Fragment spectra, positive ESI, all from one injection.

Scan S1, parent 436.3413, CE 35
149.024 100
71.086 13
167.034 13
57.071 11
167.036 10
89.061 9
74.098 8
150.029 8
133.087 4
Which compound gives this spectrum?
Ion formula probably C26H46NO4+. The call may need more than this one scan. (p = 0.58).
Peak formulas, by exact mass: 167.034 C8H7O4+ | 149.024 C8H5O3+ | 71.086 C5H11+

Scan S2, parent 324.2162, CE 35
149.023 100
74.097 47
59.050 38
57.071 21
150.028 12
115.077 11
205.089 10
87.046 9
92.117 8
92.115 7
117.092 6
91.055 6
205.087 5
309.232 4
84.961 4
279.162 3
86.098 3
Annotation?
Ion formula probably C18H30NO4+. (p = 0.61).
Peak formulas, by exact mass: 149.023 C8H5O3+ | 59.050 C3H7O+

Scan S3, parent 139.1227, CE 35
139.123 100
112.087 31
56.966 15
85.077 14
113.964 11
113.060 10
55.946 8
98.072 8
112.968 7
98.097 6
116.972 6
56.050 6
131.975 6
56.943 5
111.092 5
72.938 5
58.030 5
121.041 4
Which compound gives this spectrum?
Ion formula probably C8H15N2+.
